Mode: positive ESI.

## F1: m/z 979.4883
(71.0491 3%) <C4H7O+>; (141.0173 4%); (166.0852 4%); (439.3519 7%); (440.3618 4%) <C28H49NaO2+•>; (457.3647 4%) <C28H50NaO3+>; (458.3770 5%) <C30H50O3+•>; (461.1985 6%) <C19H34NaO11+>; (507.1309 18%) <C18H28NaO15+>; (641.2322 5%); (642.2273 4%); (665.2192 4%); (666.2448 3%); (979.4850 100%) <C48H76NaO19+ (precursor)>.
Annotation?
C48H76NaO19+; most likely C48H76O19 as [M+Na]+. No structure assigned. A better scan would help confirm this. Eluted at 4.9 min.

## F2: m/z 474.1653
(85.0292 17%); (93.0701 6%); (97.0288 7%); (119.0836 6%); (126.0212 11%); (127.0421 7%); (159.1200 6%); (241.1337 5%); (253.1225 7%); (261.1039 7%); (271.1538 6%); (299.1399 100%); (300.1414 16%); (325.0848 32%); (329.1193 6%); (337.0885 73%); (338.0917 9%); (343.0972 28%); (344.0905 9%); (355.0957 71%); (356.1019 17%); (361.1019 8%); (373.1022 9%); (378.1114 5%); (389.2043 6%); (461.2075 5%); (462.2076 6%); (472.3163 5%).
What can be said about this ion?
Small ions: 97.0288 C5H5O2+, 93.0701 C7H9+. Eluted at 4.9 min.

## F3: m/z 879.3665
(299.1394 100%) <C17H19N2O3+>; (300.1421 21%); (301.1464 4%); (431.1826 15%) <C22H27N2O7+>; (432.1838 4%); (461.1915 41%); (462.1963 11%); (463.1973 2%); (585.2720 4%); (586.2798 3%); (593.2338 3%).
What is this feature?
C44H55N4O15+; most likely C44H54N4O15 as [M+H]+. No structure assigned. Eluted at 5.0 min.

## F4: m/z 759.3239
(297.1229 12%) <C17H17N2O3+>; (299.1422 3%); (311.1405 20%); (312.1461 6%); (313.1529 6%); (339.1347 2%); (537.2551 2%); (597.0249 3%); (597.2740 100%) <C39H37N2O4+>; (598.2747 38%); (599.2827 7%); (600.2787 4%); (741.3176 10%); (742.3192 3%); (759.3239 11%) <C40H47N4O11+ (precursor)>.
Which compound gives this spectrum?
C40H47N4O11+; most likely C40H46N4O11 as [M+H]+. No structure assigned. Eluted at 5.3 min.

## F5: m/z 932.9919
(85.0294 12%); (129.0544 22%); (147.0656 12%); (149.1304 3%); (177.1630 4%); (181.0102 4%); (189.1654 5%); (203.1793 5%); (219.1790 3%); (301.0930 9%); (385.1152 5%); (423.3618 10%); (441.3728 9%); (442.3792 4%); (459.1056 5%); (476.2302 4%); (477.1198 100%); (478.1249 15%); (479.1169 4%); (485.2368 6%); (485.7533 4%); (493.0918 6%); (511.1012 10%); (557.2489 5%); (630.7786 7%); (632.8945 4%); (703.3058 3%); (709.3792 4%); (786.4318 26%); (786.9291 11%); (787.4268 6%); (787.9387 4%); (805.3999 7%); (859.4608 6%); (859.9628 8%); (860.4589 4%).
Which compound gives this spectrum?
Small ions: 147.0656 C6H11O4+, 129.0544 C6H9O3+. Eluted at 5.6 min.

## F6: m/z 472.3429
(79.0553 8%) <C6H7+>; (85.0285 33%) <C4H5O2+>; (91.0540 16%) <C7H7+>; (92.0571 6%); (93.0706 25%) <C7H9+>; (95.0848 12%) <C7H11+>; (105.0710 7%); (119.0861 27%) <C9H11+>; (121.1007 14%) <C9H13+>; (131.0857 9%) <C10H11+>; (133.1045 7%); (140.0802 6%); (144.1032 18%); (145.1017 7%) <C11H13+>; (147.1137 6%); (154.0979 6%); (171.1167 8%) <C13H15+>; (183.1127 7%); (204.1861 6%); (267.1265 6%); (390.3465 24%); (472.3419 100%) <C29H46NO4+ (precursor)>.
What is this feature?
Ion formula C29H46NO4+; adduct and structure open. Class: Fatty Acyls. A better scan would help confirm this. Eluted at 6.7 min.

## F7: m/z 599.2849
(240.1246 3%); (271.1081 3%); (285.1622 3%); (299.1345 5%) <C12H19N4O5+>; (313.1548 100%) <C18H21N2O3+>; (314.1561 17%); (315.1639 3%); (421.3160 10%).
Annotation?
[M+H]+ of C34H38N4O6; a weak lead is C=CC1=C(C)C(=Cc2[nH]c(Cc3[nH]c(C=C4NC(=O)C(C=C)=C4C)c(C)c3CCC(=O)OC)c(CCC(=O)O)c2C)NC1=O or something close to it. Class: Tetrapyrroles and derivatives. Eluted at 7.1 min.
Candidates for C34H38N4O6 [M+H]+, with the chance of each: C=CC1=C(C)C(=Cc2[nH]c(Cc3[nH]c(C=C4NC(=O)C(C)=C4C=C)c(C)c3CCC(=O)O)c(CCC(=O)OC)c2C)NC1=O, p=0.21; C=CC1=C(C)C(=Cc2[nH]c(Cc3[nH]c(C=C4NC(=O)C(C)=C4C=C)c(C)c3CCC(=O)OC)c(CCC(=O)O)c2C)NC1=O, p=0.07; C=CC1=C(C)C(=O)NC1=Cc1[nH]c(Cc2[nH]c(C=C3NC(=O)C(C)=C3C=C)c(C)c2CCC(=O)OC)c(CCC(=O)O)c1C, p=0.07; COc1cc(-c2ccc(N(C)CCN(C)c3ccc(-c4cc(OC)c(C(C)=O)c(OC)c4)nc3)cn2)cc(OC)c1C(C)=O, p=0.06; C=CC1=C(C)C(=Cc2[nH]c(Cc3[nH]c(C=C4NC(=O)C(C=C)=C4C)c(C)c3CCC(=O)OC)c(CCC(=O)O)c2C)NC1=O, p=0.04; not listed, p=0.55

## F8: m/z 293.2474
(67.0535 9%) <C5H7+>; (79.0547 19%) <C6H7+>; (81.0702 42%) <C6H9+>; (82.0745 6%); (93.0687 7%); (95.0854 100%) <C7H11+>; (96.0906 6%); (105.0694 11%) <C8H9+>; (107.0856 13%) <C8H11+>; (109.1012 61%) <C8H13+>; (110.1042 5%); (115.9623 6%); (119.0861 22%) <C9H11+>; (121.1040 13%); (123.1173 30%) <C9H15+>; (131.0853 13%) <C10H11+>; (133.1012 10%) <C10H13+>; (135.1174 11%) <C10H15+>; (137.1335 5%) <C10H17+>; (145.0997 9%); (159.1167 10%) <C12H15+>; (161.1331 10%) <C12H17+>; (165.1319 5%); (187.1472 6%).
Which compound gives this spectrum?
A weak lead: FA 18:3 methyl ester, C19H32O2, [M+H]+. Eluted at 7.5 min.

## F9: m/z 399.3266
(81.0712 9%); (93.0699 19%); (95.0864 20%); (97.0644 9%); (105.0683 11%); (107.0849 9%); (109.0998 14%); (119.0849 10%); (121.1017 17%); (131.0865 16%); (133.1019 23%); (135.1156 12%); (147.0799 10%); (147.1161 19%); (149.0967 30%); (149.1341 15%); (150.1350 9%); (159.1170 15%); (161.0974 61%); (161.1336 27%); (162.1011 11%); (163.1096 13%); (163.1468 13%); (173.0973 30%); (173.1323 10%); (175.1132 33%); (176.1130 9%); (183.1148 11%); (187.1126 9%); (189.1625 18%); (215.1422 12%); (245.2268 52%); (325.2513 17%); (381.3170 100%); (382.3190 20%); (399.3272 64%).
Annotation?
Mass differences fit H2O to 381.3170. Small ions: 173.1323 C13H17+, 159.1170 C12H15+, 149.0967 C10H13O+, 121.1017 C9H13+, 97.0644 C6H9O+, 93.0699 C7H9+. Eluted at 7.9 min.

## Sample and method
Source: Acinonyx jubatus
Mass spectrometer: maXis
Treatment: original diet (Special Beef)
Method: C18 positive ESI maXis
Material: feces
Health: healthy
Data set: SEED - Cheetah diet / liver necrosis study -- data with LC RT shift
Keywords: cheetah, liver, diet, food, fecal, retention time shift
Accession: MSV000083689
